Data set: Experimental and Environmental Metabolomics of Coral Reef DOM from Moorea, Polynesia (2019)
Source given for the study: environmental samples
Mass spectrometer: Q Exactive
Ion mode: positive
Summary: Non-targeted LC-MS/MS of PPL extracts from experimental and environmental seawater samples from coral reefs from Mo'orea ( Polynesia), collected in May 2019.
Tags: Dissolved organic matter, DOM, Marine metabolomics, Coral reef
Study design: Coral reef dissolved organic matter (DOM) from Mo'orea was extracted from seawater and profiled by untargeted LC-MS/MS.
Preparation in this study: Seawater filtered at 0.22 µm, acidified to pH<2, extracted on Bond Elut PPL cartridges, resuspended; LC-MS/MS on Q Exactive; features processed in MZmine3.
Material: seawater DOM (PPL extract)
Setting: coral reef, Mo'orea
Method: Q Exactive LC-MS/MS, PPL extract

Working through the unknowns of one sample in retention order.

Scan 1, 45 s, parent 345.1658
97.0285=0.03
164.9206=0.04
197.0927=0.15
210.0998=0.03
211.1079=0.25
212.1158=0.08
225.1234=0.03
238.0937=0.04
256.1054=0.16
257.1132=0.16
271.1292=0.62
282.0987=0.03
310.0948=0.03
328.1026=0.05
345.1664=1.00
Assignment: Likely formula C15H24N2O7 ([M+H]+, ion C15H25N2O7+). Estimated probability 0.84.
Annotated peaks: 97.0285 C5H5O2+ | 197.0927 C9H13N2O3+ | 211.1079 C10H15N2O3+ | 212.1158 C10H16N2O3+• | 225.1234 C11H17N2O3+ | 256.1054 C11H16N2O5+• | 257.1132 C11H17N2O5+ loss of C4H8O2 | 271.1292 C12H19N2O5+ loss of C3H6O2 | 345.1664 precursor

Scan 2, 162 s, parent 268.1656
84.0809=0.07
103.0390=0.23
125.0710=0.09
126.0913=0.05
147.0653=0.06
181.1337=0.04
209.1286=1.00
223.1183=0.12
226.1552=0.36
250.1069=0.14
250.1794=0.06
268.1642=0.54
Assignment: Likely formula C13H21N3O3 ([M+H]+, ion C13H22N3O3+). Estimated probability 0.71.
Annotated peaks: 84.0809 C5H10N+ | 103.0390 C4H7O3+ | 125.0710 C6H9N2O+ | 126.0913 C7H12NO+ | 181.1337 C10H17N2O+ loss of C3H5NO2 | 209.1286 C11H17N2O2+ loss of C2H5NO | 226.1552 C11H20N3O2+ loss of C2H2O | 268.1642 precursor

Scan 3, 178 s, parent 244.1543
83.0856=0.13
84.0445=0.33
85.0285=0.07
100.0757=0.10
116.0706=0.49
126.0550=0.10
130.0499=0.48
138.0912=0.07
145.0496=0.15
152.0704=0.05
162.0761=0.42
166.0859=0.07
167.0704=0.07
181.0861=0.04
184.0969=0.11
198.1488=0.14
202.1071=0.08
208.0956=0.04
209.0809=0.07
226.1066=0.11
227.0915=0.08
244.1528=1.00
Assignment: Precursor loses C3H6 to 202.1071, CH2O2 to 198.1488. Fragments with one fitting formula: 162.0761 C6H12NO4+, 145.0496 C6H9O4+, 138.0912 C8H12NO+, 130.0499 C5H8NO3+, 126.0550 C6H8NO2+, 116.0706 C5H10NO2+, 100.0757 C5H10NO+, 85.0285 C4H5O2+, 84.0445 C4H6NO+, 83.0856 C6H11+.

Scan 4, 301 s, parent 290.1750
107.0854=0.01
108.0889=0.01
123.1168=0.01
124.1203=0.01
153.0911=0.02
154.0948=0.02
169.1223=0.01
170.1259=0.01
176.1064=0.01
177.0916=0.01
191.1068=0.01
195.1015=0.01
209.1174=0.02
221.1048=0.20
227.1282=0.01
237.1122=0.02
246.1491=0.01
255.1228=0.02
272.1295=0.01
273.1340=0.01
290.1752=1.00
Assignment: Best ion formula, uncertain: C17H24NO3+. This ion alone may not settle the call. Estimated probability 0.71.
Annotated peaks: 107.0854 C8H11+ | 123.1168 C9H15+ | 153.0911 C9H13O2+ | 169.1223 C10H17O2+ | 176.1064 C11H14NO+ | 177.0916 C11H13O2+ | 191.1068 C12H15O2+ loss of C5H9NO | 195.1015 C11H15O3+ loss of C6H9N | 209.1174 C12H17O3+ loss of C5H7N | 221.1048 C12H15NO3+• | 246.1491 C15H20NO2+ loss of C2H4O | 290.1752 precursor

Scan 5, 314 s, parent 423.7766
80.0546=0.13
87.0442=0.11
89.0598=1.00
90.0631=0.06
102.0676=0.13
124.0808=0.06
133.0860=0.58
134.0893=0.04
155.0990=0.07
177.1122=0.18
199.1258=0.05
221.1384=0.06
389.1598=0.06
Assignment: Fragments with one fitting formula: 133.0860 C6H13O3+, 89.0598 C4H9O2+, 87.0442 C4H7O2+.

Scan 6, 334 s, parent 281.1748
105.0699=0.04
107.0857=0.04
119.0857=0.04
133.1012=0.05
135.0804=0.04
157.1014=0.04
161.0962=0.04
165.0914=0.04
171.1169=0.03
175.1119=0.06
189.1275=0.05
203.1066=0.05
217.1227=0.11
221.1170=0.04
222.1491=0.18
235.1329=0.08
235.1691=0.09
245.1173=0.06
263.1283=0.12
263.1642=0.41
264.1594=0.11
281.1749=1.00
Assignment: Likely formula C16H24O4 ([M+H]+, ion C16H25O4+). Estimated probability 0.88.
Annotated peaks: 105.0699 C8H9+ | 107.0857 C8H11+ | 119.0857 C9H11+ | 133.1012 C10H13+ | 135.0804 C9H11O+ | 161.0962 C11H13O+ | 165.0914 C10H13O2+ | 171.1169 C13H15+ | 175.1119 C12H15O+ | 189.1275 C13H17O+ loss of C3H8O3 | 203.1066 C13H15O2+ loss of C3H10O2 | 217.1227 C14H17O2+ loss of C2H8O2 | 221.1170 C13H17O3+ loss of C3H8O | 235.1329 C14H19O3+ loss of C2H6O | 235.1691 C15H23O2+ loss of CH2O2 | 263.1642 C16H23O3+ loss of H2O | 281.1749 precursor

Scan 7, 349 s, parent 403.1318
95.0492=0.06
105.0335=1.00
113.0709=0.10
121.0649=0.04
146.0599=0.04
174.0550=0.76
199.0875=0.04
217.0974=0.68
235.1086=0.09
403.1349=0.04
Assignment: Fragments with one fitting formula: 113.0709 C5H9N2O+, 95.0492 C6H7O+. Tentative formulas, best first: C20H23N2O5S+ (79% of fragment height).

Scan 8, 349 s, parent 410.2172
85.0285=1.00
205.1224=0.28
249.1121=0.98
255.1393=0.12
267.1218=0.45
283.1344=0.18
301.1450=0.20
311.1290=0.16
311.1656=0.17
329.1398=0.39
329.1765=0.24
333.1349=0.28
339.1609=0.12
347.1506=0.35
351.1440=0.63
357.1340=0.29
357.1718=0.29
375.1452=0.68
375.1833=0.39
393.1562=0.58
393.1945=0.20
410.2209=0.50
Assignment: Precursor loses C3H9N to 351.1440. Fragments with one fitting formula: 85.0285 C4H5O2+.
